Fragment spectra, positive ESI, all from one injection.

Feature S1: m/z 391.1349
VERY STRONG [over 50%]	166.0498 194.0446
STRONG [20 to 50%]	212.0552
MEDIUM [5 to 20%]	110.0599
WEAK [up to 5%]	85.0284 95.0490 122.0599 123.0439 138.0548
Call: [M+NH4]+ of C15H19NO10; probably DIMBOA + O-Hex, COc1ccc2c(c1)OC(OC1OC(CO)C(O)C(O)C1O)C(=O)N2O or a near isomer. It comes off at 120 s.
Assigned peaks: 110.0599: C6H8NO+; 123.0439: C7H7O2+; 138.0548: C7H8NO2+; 166.0498: C8H8NO3+; 194.0446: C9H8NO4+; 212.0552: C9H10NO5+
Candidates for C15H19NO10 [M+NH4]+, with the chance of each: DIMBOA + O-Hex, COc1ccc2c(c1)OC(OC1OC(CO)C(O)C(O)C1O)C(=O)N2O (0.90); none of these (0.10)

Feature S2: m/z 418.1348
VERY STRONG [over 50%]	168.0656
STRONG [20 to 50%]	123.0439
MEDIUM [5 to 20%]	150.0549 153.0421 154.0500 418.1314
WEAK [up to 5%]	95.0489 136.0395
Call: Ranked ion formulas (unconfirmed): C17H24NO11+ 0.81; C21H25ClN3O2S+ 0.16. Assuming C17H24NO11+: main product ions: 168.0656 C8H10NO3+, 154.0500 C7H8NO3+, 150.0549 C8H8NO2+, 123.0439 C7H7O2+. It comes off at 96 s.

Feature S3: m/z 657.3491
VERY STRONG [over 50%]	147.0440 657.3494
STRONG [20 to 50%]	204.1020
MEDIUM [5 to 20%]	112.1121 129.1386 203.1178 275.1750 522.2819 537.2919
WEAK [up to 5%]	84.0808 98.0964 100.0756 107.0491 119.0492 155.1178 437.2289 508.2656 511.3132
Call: Best ion formula, uncertain: C34H49N4O9+. It comes off at 99 s.
Assigned peaks: 84.0808: C5H10N+; 98.0964: C6H12N+; 100.0756: C5H10NO+; 112.1121: C7H14N+; 119.0492: C8H7O+; 129.1386: C7H17N2+; 147.0440: C9H7O2+; 155.1178: C8H15N2O+; 203.1178: C12H15N2O+; 204.1020: C12H14NO2+; 275.1750: C16H23N2O2+; 437.2289: C22H33N2O7+; 537.2919: C26H41N4O8+; 657.3494: C34H49N4O9+ precursor
Candidates for C34H48N4O9 [M+H]+, with the chance of each: O=C1CC(c2ccc(O)cc2)NCCCNCCCCN(C(=O)C=Cc2ccc(OC3OC(CO)C(O)C(O)C3O)cc2)CCCN1 (in silico) (0.11); O=C1CC(c2ccc(OC3OC(CO)C(O)C(O)C3O)cc2)NCCCNCCCCN(C(=O)C=Cc2ccc(O)cc2)CCCN1 (in silico) (0.03); none of these (0.86)

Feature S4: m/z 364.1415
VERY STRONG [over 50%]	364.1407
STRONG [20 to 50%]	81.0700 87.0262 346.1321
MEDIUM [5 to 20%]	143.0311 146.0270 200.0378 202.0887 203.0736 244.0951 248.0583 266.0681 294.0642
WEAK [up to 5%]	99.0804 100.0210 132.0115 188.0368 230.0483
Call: Ranked ion formulas (unconfirmed): C15H26NO7S+ 0.81. If right, neutral C15H25NO7S, [M+H]+. Assuming C15H26NO7S+: fragment formulas: 346.1321 C15H24NO6S+, 294.0642 C10H16NO7S+, 266.0681 C9H16NO6S+, 248.0583 C9H14NO5S+, 230.0483 C9H12NO4S+, 203.0736 C9H15O3S+, 202.0887 C9H16NO2S+, 200.0378 C8H10NO3S+, 188.0368 C7H10NO3S+, 146.0270 C5H8NO2S+, 132.0115 C4H6NO2S+, 100.0210 C4H6NS+, 99.0804 C6H11O+, 87.0262 C4H7S+, 81.0700 C6H9+. Precursor loses H2O to 346.1321, C6H10O5 to 202.0887. It comes off at 102 s.

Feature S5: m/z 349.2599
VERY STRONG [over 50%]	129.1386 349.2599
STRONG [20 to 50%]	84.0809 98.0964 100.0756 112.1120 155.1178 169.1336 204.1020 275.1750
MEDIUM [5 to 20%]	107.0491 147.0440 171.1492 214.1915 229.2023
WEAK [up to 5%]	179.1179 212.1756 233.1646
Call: Best ion formula, uncertain: C19H33N4O2+. It comes off at 117 s.
Assigned peaks: 84.0809: C5H10N+; 98.0964: C6H12N+; 100.0756: C5H10NO+; 107.0491: C7H7O+; 112.1120: C7H14N+; 129.1386: C7H17N2+; 147.0440: C9H7O2+; 155.1178: C8H15N2O+; 169.1336: C9H17N2O+; 171.1492: C9H19N2O+; 179.1179: C10H15N2O+; 204.1020: C12H14NO2+; 212.1756: C11H22N3O+; 214.1915: C11H24N3O+; 229.2023: C11H25N4O+; 233.1646: C14H21N2O+; 275.1750: C16H23N2O2+; 349.2599: C19H33N4O2+ precursor
Candidates for C19H32N4O2 [M+H]+, with the chance of each: 8-(4-hydroxyphenyl)-1,5,9,13-tetrazacycloheptadecan-6-one, OC1=NCCCNCCCCNCCCNC(c2ccc(O)cc2)C1 (in silico) (0.09); 8-(3-hydroxyphenyl)-1,5,9,13-tetrazacycloheptadecan-6-one, O=C1CC(c2cccc(O)c2)NCCCNCCCCNCCCN1 (0.04); NCCCNCCCCNCCCNC(=O)C=Cc1ccc(O)cc1 (in silico) (0.03); none of these (0.84)

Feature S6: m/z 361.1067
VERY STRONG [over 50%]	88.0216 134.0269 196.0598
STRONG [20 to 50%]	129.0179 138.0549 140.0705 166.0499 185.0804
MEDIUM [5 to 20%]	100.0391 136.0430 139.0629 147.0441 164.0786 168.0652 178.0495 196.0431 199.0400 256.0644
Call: Ranked ion formulas (unconfirmed): C14H21N2O7S+ 0.30. By mass alone: 100.0391 C4H6NO2+. It comes off at 96 s.

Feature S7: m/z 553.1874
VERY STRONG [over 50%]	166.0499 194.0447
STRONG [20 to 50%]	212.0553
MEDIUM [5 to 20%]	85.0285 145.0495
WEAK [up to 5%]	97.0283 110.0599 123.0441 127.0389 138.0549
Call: [M+NH4]+ of C21H29NO15; a weak lead is DIBOA dihexose, COc1ccc2c(c1)OC(OC1OC(CO)C(O)C(OC3OC(CO)C(O)C(O)C3O)C1O)C(=O)N2O or something close to it. It comes off at 112 s.
Assigned peaks: 85.0285: C4H5O2+; 145.0495: C6H9O4+; 166.0499: C8H8NO3+; 194.0447: C9H8NO4+; 212.0553: C9H10NO5+
Candidates for C21H29NO15 [M+NH4]+, with the chance of each: DIBOA dihexose, COc1ccc2c(c1)OC(OC1OC(CO)C(O)C(OC3OC(CO)C(O)C(O)C3O)C1O)C(=O)N2O (0.26); COc1ccc2c(c1)OC(OC1OC(CO)C(O)C(O)C1O)C(=O)N2OC1OC(CO)C(O)C(O)C1O (0.13); COc1ccc2c(c1)OC(OC1OC(COC3OC(CO)C(O)C(O)C3O)C(O)C(O)C1O)C(=O)N2O (in silico) (0.05); COc1ccc2c(c1)OC(OC1OC(CO)C(OC3OC(CO)C(O)C(O)C3O)C(O)C1O)C(=O)N2O (in silico) (0.03); DIMBOA + O-Hex-Hex, COc1ccc2c(c1)OC(OC1OC(CO)C(O)C(O)C1OC1OC(CO)C(O)C(O)C1O)C(=O)N2O (in silico) (0.03); none of these (0.50)

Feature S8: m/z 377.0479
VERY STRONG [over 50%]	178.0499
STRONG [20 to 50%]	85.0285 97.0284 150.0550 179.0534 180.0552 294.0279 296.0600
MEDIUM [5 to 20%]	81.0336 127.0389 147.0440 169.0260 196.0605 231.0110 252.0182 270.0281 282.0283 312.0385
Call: Ion C15H14NaO10+, likely [M+Na]+ of C15H14O10; structure open. Some main peaks are unassigned, so the spectrum may be mixed. It comes off at 118 s.

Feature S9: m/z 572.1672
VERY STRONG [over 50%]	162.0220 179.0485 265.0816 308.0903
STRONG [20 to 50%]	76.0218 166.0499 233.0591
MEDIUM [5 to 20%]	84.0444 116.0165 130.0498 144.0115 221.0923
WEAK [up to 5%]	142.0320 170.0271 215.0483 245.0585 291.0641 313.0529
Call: Ion C22H30N5O11S+, likely [M+H]+ of C22H29N5O11S; structure open. It comes off at 104 s.
Assigned peaks: 76.0218: C2H6NS+; 84.0444: C4H6NO+; 116.0165: C4H6NOS+; 130.0498: C5H8NO3+; 144.0115: C5H6NO2S+; 162.0220: C5H8NO3S+; 166.0499: C8H8NO3+; 221.0923: C11H13N2O3+; 265.0816: C12H13N2O5+

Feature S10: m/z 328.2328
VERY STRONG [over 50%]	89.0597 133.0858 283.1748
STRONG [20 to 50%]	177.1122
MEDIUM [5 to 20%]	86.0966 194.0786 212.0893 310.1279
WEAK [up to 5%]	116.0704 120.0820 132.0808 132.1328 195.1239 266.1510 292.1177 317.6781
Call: Tentatively CCOCCOCCOCCOCCOCCOCCO (C14H30O7, [M+NH4]+). It comes off at 98 s.
Assigned peaks: 89.0597: C4H9O2+; 133.0858: C6H13O3+; 177.1122: C8H17O4+; 283.1748: C12H27O7+
Candidates for C14H30O7 [M+NH4]+, with the chance of each: CCOCCOCCOCCOCCOCCOCCO (0.62); none of these (0.38)

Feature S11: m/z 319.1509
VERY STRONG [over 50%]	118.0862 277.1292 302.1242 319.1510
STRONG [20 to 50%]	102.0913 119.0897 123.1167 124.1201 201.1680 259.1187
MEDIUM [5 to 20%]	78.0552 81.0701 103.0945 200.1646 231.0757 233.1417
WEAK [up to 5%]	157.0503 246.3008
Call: Best ion formula, uncertain: C14H19N6O3+. This scan alone may not settle the call. It comes off at 106 s.
Assigned peaks: 78.0552: C2H8NO2+; 81.0701: C6H9+; 102.0913: C5H12NO+; 118.0862: C5H12NO2+; 123.1167: C9H15+; 231.0757: C12H11N2O3+; 259.1187: C13H15N4O2+; 277.1292: C13H17N4O3+; 302.1242: C14H16N5O3+; 319.1510: C14H19N6O3+ precursor

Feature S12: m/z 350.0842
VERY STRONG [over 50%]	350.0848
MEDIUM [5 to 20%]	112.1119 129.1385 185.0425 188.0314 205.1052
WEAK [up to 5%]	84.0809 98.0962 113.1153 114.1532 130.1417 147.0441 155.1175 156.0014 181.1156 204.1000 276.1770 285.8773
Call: Best ion formula, uncertain: C14H17NNaO8+. It comes off at 105 s.

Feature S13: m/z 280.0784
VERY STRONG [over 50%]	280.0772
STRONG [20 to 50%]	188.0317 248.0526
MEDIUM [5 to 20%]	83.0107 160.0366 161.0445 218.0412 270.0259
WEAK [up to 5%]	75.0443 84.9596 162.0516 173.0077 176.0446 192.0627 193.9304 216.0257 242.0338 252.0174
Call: Ion C11H15NNaO6+, likely [M+Na]+ of C11H15NO6; structure open. Another ion of the same compound would help confirm this. It comes off at 100 s.
Assigned peaks: 75.0443: C3H7O2+; 83.0107: C2H4NaO2+; 160.0366: C7H7NNaO2+; 161.0445: C6H9O5+; 162.0516: C7H9NNaO2+; 173.0077: C6H5O6+; 188.0317: C8H7NNaO3+; 192.0627: C8H11NNaO3+; 218.0412: C9H9NNaO4+; 248.0526: C10H11NNaO5+; 280.0772: C11H15NNaO6+ precursor

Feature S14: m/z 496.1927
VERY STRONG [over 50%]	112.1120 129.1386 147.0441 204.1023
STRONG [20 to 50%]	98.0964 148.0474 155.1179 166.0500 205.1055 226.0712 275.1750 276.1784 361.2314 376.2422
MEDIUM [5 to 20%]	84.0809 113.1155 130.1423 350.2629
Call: By mass alone: 129.1386 C7H17N2+, 112.1120 C7H14N+, 98.0964 C6H12N+, 84.0809 C5H10N+. It comes off at 116 s.

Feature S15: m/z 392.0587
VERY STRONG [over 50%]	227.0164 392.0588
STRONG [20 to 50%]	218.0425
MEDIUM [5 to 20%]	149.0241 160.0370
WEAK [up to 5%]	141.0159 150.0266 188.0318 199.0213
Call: Best ion formula, uncertain: C15H15NNaO10+. It comes off at 97 s.
Assigned peaks: 149.0241: C8H5O3+; 160.0370: C7H7NNaO2+; 218.0425: C9H9NNaO4+; 227.0164: C7H8NaO7+; 392.0588: C15H15NNaO10+ precursor

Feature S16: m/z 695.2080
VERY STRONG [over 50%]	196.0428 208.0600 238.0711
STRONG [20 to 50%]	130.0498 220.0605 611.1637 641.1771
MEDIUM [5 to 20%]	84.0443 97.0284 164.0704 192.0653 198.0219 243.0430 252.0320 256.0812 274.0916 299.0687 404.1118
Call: Precursor loses 3 H2O to 641.1771. By mass alone: 130.0498 C5H8NO3+, 84.0443 C4H6NO+. It comes off at 101 s.

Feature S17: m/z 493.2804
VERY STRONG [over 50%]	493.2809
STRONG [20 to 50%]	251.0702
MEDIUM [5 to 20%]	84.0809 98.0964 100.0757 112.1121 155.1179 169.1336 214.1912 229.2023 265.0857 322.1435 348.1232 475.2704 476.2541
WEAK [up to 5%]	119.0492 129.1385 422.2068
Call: [M+H]+ of C28H36N4O4; a weak lead is O=C1C2c3cc(ccc3OC2c2ccc(O)cc2)C2CC(O)=NCCCN1CCCCNCCCN2 or something close to it. It comes off at 120 s.
Assigned peaks: 84.0809: C5H10N+; 98.0964: C6H12N+; 100.0757: C5H10NO+; 112.1121: C7H14N+; 119.0492: C8H7O+; 129.1385: C7H17N2+; 155.1179: C8H15N2O+; 169.1336: C9H17N2O+; 214.1912: C11H24N3O+; 229.2023: C11H25N4O+; 251.0702: C16H11O3+; 265.0857: C17H13O3+; 322.1435: C20H20NO3+; 348.1232: C21H18NO4+; 422.2068: C24H28N3O4+; 475.2704: C28H35N4O3+; 476.2541: C28H34N3O4+; 493.2809: C28H37N4O4+ precursor
Candidates for C28H36N4O4 [M+H]+, with the chance of each: O=C1C2c3cc(ccc3OC2c2ccc(O)cc2)C2CC(O)=NCCCN1CCCCNCCCN2 (0.28); O=C1CC2NCCCNCCCCN(CCCN1)C(=O)C=Cc1ccc(O)c(c1)Oc1ccc2cc1 (0.17); O=C1CC2NCCCCNCCCN(CCCN1)C(=O)C1c3cc2ccc3OC1c1ccc(O)cc1 (0.05); O=C1CC2NCCCNCCCCN(CCCN1)C(=O)C1c3c(cccc32)OC1c1ccc(O)cc1 (0.04); none of these (0.46)

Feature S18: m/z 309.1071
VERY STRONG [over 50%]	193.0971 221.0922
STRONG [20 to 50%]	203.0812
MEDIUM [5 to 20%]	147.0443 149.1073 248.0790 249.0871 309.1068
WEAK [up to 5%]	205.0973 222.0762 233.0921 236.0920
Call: Probably not a sample metabolite as such: calcium adduct ion, CaC8H21N4O6+. It comes off at 99 s.

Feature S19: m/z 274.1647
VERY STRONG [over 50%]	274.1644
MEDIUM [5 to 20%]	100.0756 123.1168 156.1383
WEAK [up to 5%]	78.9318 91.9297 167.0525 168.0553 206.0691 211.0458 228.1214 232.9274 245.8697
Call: Ranked ion formulas (unconfirmed): C13H24NO5+ 0.26. By mass alone: 123.1168 C9H15+. It comes off at 115 s.

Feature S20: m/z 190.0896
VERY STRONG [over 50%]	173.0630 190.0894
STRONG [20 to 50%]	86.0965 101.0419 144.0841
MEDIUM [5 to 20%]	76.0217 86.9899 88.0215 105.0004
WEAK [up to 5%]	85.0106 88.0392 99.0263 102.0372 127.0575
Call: Tentatively 2-(2-methylpropyl)-1,3-thiazolidine-4-carboxylic acid, CC(C)CC1NC(C(=O)O)CS1 (C8H15NO2S, [M+H]+). It comes off at 102 s.
Assigned peaks: 76.0217: C2H6NS+; 86.0965: C5H12N+; 86.9899: C3H3OS+; 88.0215: C3H6NS+; 101.0419: C5H9S+; 105.0004: C3H5O2S+; 127.0575: C7H11S+; 144.0841: C7H14NS+; 173.0630: C8H13O2S+; 190.0894: C8H16NO2S+ precursor
Candidates for C8H15NO2S [M+H]+, with the chance of each: 2-(2-methylpropyl)-1,3-thiazolidine-4-carboxylic acid, CC(C)CC1NC(C(=O)O)CS1 (0.68); 2-butan-2-yl-1,3-thiazolidine-4-carboxylic acid, CCC(C)C1NC(C(=O)O)CS1 (0.05); none of these (0.27)

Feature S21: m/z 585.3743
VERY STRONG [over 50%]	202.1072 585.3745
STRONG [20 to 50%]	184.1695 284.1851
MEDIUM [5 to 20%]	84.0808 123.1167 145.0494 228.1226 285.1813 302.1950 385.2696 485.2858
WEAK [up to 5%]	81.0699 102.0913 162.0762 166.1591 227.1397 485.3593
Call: Ion C30H53N2O9+, likely [M+H]+ of C30H52N2O9; structure open. This scan alone may not settle the call. It comes off at 106 s.
Assigned peaks: 84.0808: C5H10N+; 102.0913: C5H12NO+; 123.1167: C9H15+; 145.0494: C6H9O4+; 166.1591: C11H20N+; 184.1695: C11H22NO+; 202.1072: C9H16NO4+; 228.1226: C11H18NO4+; 284.1851: C15H26NO4+; 285.1813: C14H25N2O4+; 302.1950: C15H28NO5+; 385.2696: C20H37N2O5+; 485.2858: C24H41N2O8+; 485.3593: C26H49N2O6+; 585.3745: C30H53N2O9+ precursor
Candidates for C30H52N2O9 [M+H]+, with the chance of each: CC1(C)CC(O)CC(C)(C)N1CCOC(=O)CCC(=O)OC1CC(C)(C)N(CCOC(=O)CCC(=O)O)C(C)(C)C1 (in silico) (0.12); none of these (0.88)

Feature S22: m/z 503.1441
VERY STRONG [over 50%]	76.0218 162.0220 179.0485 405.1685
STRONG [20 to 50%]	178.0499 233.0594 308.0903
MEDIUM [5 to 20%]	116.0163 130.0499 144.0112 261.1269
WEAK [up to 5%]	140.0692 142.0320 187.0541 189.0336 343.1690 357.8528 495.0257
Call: Precursor loses H3PO4 to 405.1685. By mass alone: 130.0499 C5H8NO3+. It comes off at 97 s.

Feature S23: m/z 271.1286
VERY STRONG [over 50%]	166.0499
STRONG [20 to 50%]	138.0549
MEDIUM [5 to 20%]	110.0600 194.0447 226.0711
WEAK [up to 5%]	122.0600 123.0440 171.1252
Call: Best ion formula, uncertain: C12H19N2O5+. It comes off at 115 s.
Assigned peaks: 110.0600: C6H8NO+; 138.0549: C7H8NO2+; 166.0499: C8H8NO3+; 194.0447: C9H8NO4+; 226.0711: C10H12NO5+
Candidates for C12H15NO5 [M+NH4]+, with the chance of each: CCOC1Oc2cc(OC)ccc2N(OC)C1=O (in silico) (0.11); none of these (0.89)

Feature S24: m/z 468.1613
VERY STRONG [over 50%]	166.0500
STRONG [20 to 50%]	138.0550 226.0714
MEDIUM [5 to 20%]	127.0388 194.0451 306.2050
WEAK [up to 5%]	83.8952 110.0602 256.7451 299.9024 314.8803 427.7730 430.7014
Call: Tentatively HDMBOA, COc1ccc2c(c1)OC(O)C(=O)N2OC (C10H11NO5, [2M+NH4]+). Another ion of the same compound would help confirm this. It comes off at 117 s.
Assigned peaks: 110.0602: C6H8NO+; 127.0388: C6H7O3+; 138.0550: C7H8NO2+; 166.0500: C8H8NO3+; 194.0451: C9H8NO4+; 226.0714: C10H12NO5+

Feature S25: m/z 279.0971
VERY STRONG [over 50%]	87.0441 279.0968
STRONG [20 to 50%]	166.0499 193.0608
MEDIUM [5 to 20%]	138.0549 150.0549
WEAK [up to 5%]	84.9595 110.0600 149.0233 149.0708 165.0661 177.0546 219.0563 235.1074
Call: Ranked ion formulas (unconfirmed): C13H15N2O5+ 0.85. If right, neutral C13H14N2O5, [M+H]+. Assuming C13H15N2O5+: main product ions: 193.0608 C9H9N2O3+, 177.0546 C10H9O3+, 166.0499 C8H8NO3+, 150.0549 C8H8NO2+, 149.0708 C8H9N2O+, 138.0549 C7H8NO2+, 110.0600 C6H8NO+, 87.0441 C4H7O2+. Precursor loses C5H7NO3 to 150.0549. It comes off at 97 s.

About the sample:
Organism or sample type: Zea mays, Bacillus subtilis
MS platform: Q-Exactive
Preparation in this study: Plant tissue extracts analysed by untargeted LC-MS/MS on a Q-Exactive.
Time: time point T4
Material: root
Study: Corn Time Laps II
Repository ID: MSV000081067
